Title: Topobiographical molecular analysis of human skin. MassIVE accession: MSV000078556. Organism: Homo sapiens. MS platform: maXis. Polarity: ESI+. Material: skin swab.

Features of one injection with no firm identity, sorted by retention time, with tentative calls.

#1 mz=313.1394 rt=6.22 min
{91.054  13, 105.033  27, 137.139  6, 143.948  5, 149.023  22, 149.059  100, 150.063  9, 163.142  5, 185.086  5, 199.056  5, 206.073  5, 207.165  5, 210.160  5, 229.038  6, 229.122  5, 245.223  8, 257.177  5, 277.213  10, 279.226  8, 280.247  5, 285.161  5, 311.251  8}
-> Best ion formula, uncertain: C14H21N2O6+. This spectrum alone may not be enough to confirm it. (p = 0.64).
Peak assignments: m/z 91.054 C7H7+; m/z 105.033 C7H5O+; m/z 149.023 C8H5O3+; m/z 149.059 C9H9O2+

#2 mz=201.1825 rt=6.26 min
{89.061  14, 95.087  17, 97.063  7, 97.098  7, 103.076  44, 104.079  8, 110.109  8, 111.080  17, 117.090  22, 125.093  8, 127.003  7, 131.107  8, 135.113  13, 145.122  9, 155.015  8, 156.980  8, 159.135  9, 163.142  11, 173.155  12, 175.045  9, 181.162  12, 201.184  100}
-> Best ion formula, uncertain: C12H25O2+.

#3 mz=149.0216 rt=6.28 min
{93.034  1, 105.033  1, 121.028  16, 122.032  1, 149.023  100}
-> Best ion formula, uncertain: C8H5O3+. (p = 0.64).
Peak assignments: m/z 93.034 C6H5O+ (C2O2 lost); m/z 105.033 C7H5O+ (CO2 lost); m/z 121.028 C7H5O2+ (CO lost); m/z 149.023 precursor

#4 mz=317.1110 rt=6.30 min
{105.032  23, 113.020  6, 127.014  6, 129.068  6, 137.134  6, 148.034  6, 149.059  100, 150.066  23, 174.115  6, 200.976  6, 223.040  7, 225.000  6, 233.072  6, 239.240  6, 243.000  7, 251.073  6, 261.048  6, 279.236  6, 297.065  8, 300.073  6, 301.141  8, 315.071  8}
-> Best ion formula, uncertain: C15H22ClO5+. A better scan would help confirm this. (p = 0.73).
Candidates for C15H21ClO5 [M+H]+, with the chance of each: 2-[2-[2-(2-chloroethoxy)ethoxy]ethoxy]ethyl benzoate, O=C(OCCOCCOCCOCCCl)c1ccccc1 (in silico) 0.11; not listed 0.89
Peak assignments: m/z 105.032 C7H5O+; m/z 127.014 C3H8ClO3+; m/z 129.068 C10H9+; m/z 149.059 C9H9O2+; m/z 233.072 C14H14ClO+ (CH8O4 lost); m/z 261.048 C11H14ClO5+ (C4H8 lost)

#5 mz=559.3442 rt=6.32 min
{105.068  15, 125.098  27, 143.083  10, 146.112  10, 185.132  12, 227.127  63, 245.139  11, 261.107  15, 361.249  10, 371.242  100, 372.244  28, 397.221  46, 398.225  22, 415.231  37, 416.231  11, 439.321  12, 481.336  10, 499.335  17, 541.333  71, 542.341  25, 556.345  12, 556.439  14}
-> Best ion formula, uncertain: C29H51O10+.
Peak assignments: m/z 105.068 C8H9+; m/z 143.083 C11H11+; m/z 185.132 C14H17+; m/z 227.127 C12H19O4+; m/z 245.139 C12H21O5+; m/z 371.242 C20H35O6+; m/z 397.221 C21H33O7+; m/z 415.231 C21H35O8+; m/z 439.321 C22H47O8+; m/z 541.333 C29H49O9+ (H2O lost)

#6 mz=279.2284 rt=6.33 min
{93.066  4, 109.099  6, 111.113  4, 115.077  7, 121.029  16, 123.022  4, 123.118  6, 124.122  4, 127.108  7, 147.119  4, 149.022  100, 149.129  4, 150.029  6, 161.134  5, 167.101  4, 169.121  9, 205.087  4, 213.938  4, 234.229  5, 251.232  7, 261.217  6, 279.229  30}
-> Best ion formula, uncertain: C18H31O2+. A better scan would help confirm this. Much of the strong signal is not assigned to this ion.

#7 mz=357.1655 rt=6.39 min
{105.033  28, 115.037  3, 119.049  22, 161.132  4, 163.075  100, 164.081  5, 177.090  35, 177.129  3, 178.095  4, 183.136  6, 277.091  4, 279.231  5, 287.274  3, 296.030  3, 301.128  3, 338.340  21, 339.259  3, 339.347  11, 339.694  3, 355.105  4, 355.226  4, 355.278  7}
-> Best ion formula, uncertain: C21H25O5+. A better scan would help confirm this. (p = 0.87).
Peak assignments: m/z 105.033 C7H5O+; m/z 119.049 C8H7O+; m/z 163.075 C10H11O2+; m/z 177.090 C11H13O2+; m/z 183.136 C11H19O2+

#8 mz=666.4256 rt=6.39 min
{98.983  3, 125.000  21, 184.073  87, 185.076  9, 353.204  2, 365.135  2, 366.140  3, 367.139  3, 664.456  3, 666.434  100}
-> Probably PC 25:1;O2, C33H64NO10P, as [M+H]+. (p = 0.78).
Peak assignments: m/z 125.000 C2H6O4P+; m/z 666.434 precursor
